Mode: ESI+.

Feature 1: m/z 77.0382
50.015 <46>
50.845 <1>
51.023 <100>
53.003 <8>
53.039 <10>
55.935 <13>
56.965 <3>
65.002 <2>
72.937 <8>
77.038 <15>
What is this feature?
Tentative composition C6H5+. May be an in-source fragment. Confidence 0.67. Retention 6.8 min.
Peak formulas, by exact mass: m/z 50.015 C4H2+•; m/z 51.023 C4H3+; m/z 77.038 precursor

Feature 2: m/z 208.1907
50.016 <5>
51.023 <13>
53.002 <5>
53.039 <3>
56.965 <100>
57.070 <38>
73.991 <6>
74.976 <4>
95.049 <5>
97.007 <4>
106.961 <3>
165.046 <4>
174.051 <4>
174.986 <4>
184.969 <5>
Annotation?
No confident formula. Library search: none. Retention 6.8 min.

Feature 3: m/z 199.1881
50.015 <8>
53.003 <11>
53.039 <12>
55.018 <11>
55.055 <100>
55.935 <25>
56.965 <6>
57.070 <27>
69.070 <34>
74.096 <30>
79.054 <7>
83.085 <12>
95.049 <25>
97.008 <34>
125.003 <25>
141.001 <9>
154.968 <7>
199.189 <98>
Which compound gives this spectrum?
Fragments with one fitting formula: 74.096 C4H12N+. No confident formula. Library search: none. Retention 6.8 min.

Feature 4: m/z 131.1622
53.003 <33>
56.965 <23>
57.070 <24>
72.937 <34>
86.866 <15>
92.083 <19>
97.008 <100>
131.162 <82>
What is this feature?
Tentative composition C8H20N+. The selected precursor is its M+1 isotope peak. Retention 6.8 min.

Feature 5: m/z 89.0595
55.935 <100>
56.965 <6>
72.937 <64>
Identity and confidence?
C4H9O2+; most likely C4H8O2 as [M+H]+. No structure assigned. Some main peaks are unassigned, so the spectrum may be mixed. Retention 6.8 min.

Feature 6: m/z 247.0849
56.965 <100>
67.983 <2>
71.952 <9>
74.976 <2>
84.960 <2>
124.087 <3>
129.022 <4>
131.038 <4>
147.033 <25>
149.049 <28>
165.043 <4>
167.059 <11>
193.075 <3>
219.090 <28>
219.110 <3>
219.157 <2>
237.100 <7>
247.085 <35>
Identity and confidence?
Probably not a sample metabolite as such: calcium adduct ion, CaC9H19O5+. Confidence 0.93. Retention 6.8 min.

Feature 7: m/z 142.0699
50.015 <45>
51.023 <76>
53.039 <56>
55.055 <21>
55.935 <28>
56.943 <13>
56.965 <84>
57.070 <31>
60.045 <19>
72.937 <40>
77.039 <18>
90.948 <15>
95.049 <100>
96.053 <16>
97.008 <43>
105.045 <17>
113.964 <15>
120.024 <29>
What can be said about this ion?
Fragments with one fitting formula: 57.070 C4H9+, 55.055 C4H7+, 53.039 C4H5+, 51.023 C4H3+. No confident formula. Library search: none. Retention 6.8 min.

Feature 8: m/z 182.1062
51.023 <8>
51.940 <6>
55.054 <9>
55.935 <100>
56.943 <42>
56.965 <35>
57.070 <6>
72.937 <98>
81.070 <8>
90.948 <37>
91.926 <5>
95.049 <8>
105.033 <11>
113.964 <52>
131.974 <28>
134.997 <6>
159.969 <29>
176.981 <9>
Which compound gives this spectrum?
Fragments with one fitting formula: 57.070 C4H9+. No confident formula. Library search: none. Retention 6.9 min.

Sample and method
Organism: Homo sapiens
Instrument: Q Exactive
Clinical group: first episode psychosis
Material: plasma
Data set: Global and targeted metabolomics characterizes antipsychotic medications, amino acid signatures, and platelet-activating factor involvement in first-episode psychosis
